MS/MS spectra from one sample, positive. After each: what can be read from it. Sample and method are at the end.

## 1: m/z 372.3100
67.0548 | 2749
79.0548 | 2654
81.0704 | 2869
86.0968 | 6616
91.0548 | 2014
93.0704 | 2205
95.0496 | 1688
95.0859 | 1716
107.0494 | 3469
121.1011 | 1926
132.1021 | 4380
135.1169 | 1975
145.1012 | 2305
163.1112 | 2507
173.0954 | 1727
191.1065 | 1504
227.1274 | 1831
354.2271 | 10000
Ion formula probably C21H42NO4+. This scan alone may not settle the call. (p = 0.84). It comes off at 5.5 min.
Assigned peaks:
67.0548 C5H7+
79.0548 C6H7+
81.0704 C6H9+
86.0968 C5H12N+
91.0548 C7H7+
93.0704 C7H9+
95.0496 C6H7O+
95.0859 C7H11+
107.0494 C7H7O+
121.1011 C9H13+
132.1021 C6H14NO2+
135.1169 C10H15+
145.1012 C11H13+
163.1112 C11H15O+
173.0954 C12H13O+
191.1065 C12H15O2+

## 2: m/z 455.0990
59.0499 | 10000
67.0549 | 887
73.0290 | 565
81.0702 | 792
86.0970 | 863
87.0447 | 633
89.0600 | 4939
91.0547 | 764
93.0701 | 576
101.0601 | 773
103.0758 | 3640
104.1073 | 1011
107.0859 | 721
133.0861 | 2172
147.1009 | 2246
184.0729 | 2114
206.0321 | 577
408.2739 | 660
By mass alone: 107.0859 C8H11+, 104.1073 C5H14NO+, 93.0701 C7H9+, 91.0547 C7H7+, 89.0600 C4H9O2+, 87.0447 C4H7O2+, 86.0970 C5H12N+, 81.0702 C6H9+, 73.0290 C3H5O2+, 67.0549 C5H7+, 59.0499 C3H7O+. No confident formula. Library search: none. It comes off at 5.5 min.

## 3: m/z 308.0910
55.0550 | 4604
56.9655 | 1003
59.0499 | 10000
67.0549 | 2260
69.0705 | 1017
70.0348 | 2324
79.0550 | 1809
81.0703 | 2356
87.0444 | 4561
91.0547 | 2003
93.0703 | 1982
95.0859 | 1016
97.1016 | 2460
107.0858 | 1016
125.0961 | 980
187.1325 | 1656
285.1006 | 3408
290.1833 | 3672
By mass alone: 107.0858 C8H11+, 97.1016 C7H13+, 95.0859 C7H11+, 93.0703 C7H9+, 91.0547 C7H7+, 87.0444 C4H7O2+, 81.0703 C6H9+, 79.0550 C6H7+, 69.0705 C5H9+, 67.0549 C5H7+, 59.0499 C3H7O+, 55.0550 C4H7+. Candidate ion formulas, none certain: C18H14NO4+ (score 0.29, explains 71%). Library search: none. It comes off at 5.5 min.

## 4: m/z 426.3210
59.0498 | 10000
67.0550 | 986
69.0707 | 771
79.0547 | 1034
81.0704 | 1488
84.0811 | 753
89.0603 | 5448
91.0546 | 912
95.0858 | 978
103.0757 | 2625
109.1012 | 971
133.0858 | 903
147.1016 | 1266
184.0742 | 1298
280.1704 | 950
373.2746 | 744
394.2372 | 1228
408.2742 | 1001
Ion formula probably C24H44NO5+. (p = 0.70). It comes off at 5.5 min.
Assigned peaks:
59.0498 C3H7O+
67.0550 C5H7+
69.0707 C5H9+
79.0547 C6H7+
81.0704 C6H9+
84.0811 C5H10N+
91.0546 C7H7+
95.0858 C7H11+
103.0757 C5H11O2+
109.1012 C8H13+
147.1016 C7H15O3+
373.2746 C24H37O3+

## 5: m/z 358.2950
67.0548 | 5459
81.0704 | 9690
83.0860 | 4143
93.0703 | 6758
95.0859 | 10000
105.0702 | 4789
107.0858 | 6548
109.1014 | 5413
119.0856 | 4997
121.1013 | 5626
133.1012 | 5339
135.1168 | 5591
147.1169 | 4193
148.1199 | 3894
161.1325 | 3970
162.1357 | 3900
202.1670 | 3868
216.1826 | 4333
Ion formula probably C20H40NO4+. This scan alone may not settle the call. (p = 0.75). It comes off at 5.5 min.
Assigned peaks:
67.0548 C5H7+
81.0704 C6H9+
83.0860 C6H11+
93.0703 C7H9+
95.0859 C7H11+
105.0702 C8H9+
107.0858 C8H11+
109.1014 C8H13+
119.0856 C9H11+
121.1013 C9H13+
133.1012 C10H13+
135.1168 C10H15+
147.1169 C11H15+
161.1325 C12H17+

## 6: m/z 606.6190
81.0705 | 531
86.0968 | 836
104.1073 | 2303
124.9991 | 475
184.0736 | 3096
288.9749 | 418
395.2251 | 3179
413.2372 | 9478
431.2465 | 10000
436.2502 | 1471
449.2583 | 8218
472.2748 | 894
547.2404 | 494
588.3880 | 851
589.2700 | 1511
By mass alone: 104.1073 C5H14NO+, 86.0968 C5H12N+, 81.0705 C6H9+. No confident formula. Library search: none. It comes off at 5.5 min.

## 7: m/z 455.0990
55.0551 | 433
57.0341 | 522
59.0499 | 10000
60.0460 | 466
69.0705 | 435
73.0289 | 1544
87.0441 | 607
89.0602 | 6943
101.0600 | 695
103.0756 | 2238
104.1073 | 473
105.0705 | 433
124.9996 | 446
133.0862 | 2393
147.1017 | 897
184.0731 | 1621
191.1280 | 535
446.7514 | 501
By mass alone: 89.0602 C4H9O2+, 87.0441 C4H7O2+, 73.0289 C3H5O2+, 59.0499 C3H7O+, 57.0341 C3H5O+. No confident formula. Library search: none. It comes off at 5.5 min.

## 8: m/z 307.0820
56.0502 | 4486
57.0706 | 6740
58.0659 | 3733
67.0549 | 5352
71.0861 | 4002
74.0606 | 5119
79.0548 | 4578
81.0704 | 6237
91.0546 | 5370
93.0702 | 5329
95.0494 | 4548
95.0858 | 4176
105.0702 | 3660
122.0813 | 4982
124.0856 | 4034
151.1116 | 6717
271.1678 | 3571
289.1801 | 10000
Ion formula probably C15H15O7+. The call may need more than this one scan. (p = 0.54). It comes off at 5.5 min.
Assigned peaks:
57.0706 C4H9+
67.0549 C5H7+
79.0548 C6H7+
81.0704 C6H9+
91.0546 C7H7+
93.0702 C7H9+
95.0494 C6H7O+
95.0858 C7H11+
105.0702 C8H9+

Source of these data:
Species: Papio
Acquired on: Q Exactive
Preparation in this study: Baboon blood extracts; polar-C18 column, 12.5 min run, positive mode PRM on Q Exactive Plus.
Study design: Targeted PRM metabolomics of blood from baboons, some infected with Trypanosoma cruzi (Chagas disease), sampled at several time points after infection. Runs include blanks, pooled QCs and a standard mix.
Material: blood
Method: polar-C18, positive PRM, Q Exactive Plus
Title: Massive UTEP BB Pos PRM 04192019
MassIVE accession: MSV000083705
